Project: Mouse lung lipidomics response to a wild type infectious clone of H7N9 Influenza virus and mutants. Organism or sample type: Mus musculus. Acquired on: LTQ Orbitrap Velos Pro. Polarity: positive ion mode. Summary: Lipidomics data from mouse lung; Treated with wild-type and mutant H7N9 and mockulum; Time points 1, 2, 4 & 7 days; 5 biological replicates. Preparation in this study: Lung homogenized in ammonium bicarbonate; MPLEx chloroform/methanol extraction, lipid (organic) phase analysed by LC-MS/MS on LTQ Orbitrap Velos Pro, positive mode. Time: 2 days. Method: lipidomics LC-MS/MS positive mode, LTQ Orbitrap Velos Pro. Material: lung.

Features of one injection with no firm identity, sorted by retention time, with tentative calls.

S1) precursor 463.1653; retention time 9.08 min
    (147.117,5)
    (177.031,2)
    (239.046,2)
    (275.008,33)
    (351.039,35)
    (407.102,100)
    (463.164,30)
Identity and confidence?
Formula candidates: C29H23N2O4+ 0.19. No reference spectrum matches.

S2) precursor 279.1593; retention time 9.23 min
    (95.086,100) [C7H11+]
    (107.086,13) [C8H11+]
    (109.101,69) [C8H13+]
    (121.101,17) [C9H13+]
    (123.117,63) [C9H15+]
    (135.117,18) [C10H15+]
    (137.133,47) [C10H17+]
    (149.023,97) [C8H5O3+]
    (149.132,13) [C11H17+]
    (151.148,23) [C11H19+]
    (159.117,14) [C12H15+]
    (173.132,22) [C13H17+]
    (177.127,16) [C12H17O+]
    (181.122,16) [C11H17O2+]
    (187.148,11) [C14H19+]
    (195.138,26) [C12H19O2+]
    (209.154,23) [C13H21O2+]
    (223.075,12)
    (223.169,19) [C14H23O2+]
    (243.210,14)
    (251.070,12)
    (261.221,33)
What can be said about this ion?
C16H23O4+; most likely C16H22O4 as [M+H]+. No structure assigned.
Candidates for C16H22O4 [M+H]+, with the chance of each: Dibutyl phthalate, CCCCOC(=O)c1ccccc1C(=O)OCCCC 0.30; Diisobutyl phthalate, CC(C)COC(=O)c1ccccc1C(=O)OCC(C)C 0.10; MEHP, CCCCC(CC)COC(=O)c1ccccc1C(=O)O 0.04; something else 0.56

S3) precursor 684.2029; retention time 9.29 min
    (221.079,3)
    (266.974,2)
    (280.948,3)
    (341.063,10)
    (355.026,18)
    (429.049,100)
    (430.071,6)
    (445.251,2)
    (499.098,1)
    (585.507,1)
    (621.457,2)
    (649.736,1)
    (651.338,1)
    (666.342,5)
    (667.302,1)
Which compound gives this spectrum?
Reads as siloxane background ion. This scan alone may not settle the call.

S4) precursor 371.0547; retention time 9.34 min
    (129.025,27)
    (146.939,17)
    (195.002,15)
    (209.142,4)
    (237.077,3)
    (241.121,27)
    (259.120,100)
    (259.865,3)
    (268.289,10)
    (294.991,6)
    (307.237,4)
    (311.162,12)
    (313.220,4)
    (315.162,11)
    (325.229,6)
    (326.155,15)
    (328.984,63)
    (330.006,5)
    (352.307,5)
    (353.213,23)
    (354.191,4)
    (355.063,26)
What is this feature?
Reads as metal adduct ion. This scan alone may not settle the call.

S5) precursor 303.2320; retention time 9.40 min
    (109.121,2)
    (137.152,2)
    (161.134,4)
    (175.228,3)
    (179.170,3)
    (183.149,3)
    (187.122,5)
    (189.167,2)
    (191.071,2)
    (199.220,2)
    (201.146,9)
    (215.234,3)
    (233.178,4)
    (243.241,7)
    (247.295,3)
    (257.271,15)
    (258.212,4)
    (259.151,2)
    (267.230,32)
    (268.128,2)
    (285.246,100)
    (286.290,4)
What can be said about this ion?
Ion formula probably C20H31O2+. This scan alone may not settle the call. Much of the strong signal is not assigned to this ion.

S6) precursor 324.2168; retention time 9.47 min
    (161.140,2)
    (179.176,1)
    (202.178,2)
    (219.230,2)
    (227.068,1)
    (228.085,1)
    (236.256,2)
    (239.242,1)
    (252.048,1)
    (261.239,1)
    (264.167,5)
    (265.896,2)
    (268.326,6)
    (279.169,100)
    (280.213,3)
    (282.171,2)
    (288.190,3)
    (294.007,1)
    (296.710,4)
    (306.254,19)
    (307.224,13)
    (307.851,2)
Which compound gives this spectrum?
Ion formula probably C18H30NO4+. This scan alone may not settle the call. Much of the strong signal is not assigned to this ion.

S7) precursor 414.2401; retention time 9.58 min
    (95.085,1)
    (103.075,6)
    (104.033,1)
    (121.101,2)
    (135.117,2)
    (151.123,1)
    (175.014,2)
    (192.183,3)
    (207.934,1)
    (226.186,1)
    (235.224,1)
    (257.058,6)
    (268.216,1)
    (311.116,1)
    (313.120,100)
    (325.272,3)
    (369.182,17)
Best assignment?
Mass differences fit C2H7N to 369.182. By mass alone: 103.075 C5H11O2+. Formula: undetermined. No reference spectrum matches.

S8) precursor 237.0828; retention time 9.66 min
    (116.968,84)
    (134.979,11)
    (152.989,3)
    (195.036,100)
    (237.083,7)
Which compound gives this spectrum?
Reads as calcium adduct ion (CaC8H21O3S+).

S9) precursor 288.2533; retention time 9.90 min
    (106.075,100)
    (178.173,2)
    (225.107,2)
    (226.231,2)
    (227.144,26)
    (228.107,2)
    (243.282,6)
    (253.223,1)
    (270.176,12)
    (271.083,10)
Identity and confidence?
Ion formula probably C16H34NO3+. Much of the strong signal is not assigned to this ion.

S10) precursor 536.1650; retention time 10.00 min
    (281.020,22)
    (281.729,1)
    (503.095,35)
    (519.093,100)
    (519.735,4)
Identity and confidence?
Reads as siloxane background ion. This scan alone may not settle the call.

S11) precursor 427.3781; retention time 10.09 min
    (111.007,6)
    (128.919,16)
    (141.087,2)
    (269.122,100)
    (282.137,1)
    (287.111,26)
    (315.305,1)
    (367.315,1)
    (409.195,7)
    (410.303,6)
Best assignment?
Ion formula C26H51O4+; adduct and structure open. This scan alone may not settle the call. Much of the strong signal is not assigned to this ion.

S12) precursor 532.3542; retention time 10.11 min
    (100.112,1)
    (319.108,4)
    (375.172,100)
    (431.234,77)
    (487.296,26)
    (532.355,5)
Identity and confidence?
Mass differences fit C2H7N to 487.296. Formula candidates: C31H51NO4P+ 0.81. Top candidate: [M+H]+ of C31H50NO4P. Under C31H51NO4P+: fragments: 487.296 C29H44O4P+, 431.234 C25H36O4P+, 375.172 C21H28O4P+. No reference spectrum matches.

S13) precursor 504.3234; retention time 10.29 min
    (97.064,2)
    (99.044,2)
    (100.112,4)
    (107.084,1)
    (115.075,2)
    (125.058,2)
    (159.136,1)
    (161.864,1)
    (161.944,1)
    (209.761,2)
    (227.991,1)
    (257.260,2)
    (319.110,6) [C17H20O4P+]
    (344.823,2)
    (375.172,100) [C21H28O4P+]
    (431.234,65) [C25H36O4P+]
    (459.204,7)
    (487.297,16) [C29H44O4P+]
    (490.918,1)
What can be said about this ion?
Ion formula probably C29H47NO4P+.
Candidates for C29H43O4P [M+NH4]+, with the chance of each: CC(C)(C)c1cc2c(c(C(C)(C)C)c1)OP(=O)(O)Oc1c(cc(C(C)(C)C)cc1C(C)(C)C)C2 0.46; something else 0.54

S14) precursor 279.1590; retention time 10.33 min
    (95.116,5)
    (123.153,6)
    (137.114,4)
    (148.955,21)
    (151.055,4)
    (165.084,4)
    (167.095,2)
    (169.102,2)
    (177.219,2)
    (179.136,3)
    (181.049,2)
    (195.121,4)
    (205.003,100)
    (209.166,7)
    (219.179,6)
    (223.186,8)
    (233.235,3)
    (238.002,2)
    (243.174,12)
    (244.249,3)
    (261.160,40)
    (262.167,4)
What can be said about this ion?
Ion formula C16H23O4+; adduct and structure open. This scan alone may not settle the call. Much of the strong signal is not assigned to this ion.

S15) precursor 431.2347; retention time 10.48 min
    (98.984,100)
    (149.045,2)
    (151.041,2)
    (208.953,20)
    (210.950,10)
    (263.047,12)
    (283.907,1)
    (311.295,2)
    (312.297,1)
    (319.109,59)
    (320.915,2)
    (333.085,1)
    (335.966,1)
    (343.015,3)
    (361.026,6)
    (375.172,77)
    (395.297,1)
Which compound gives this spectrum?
Mass differences fit C4H8 to 375.172. Formula candidates: C25H36O4P+ 0.10. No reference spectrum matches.
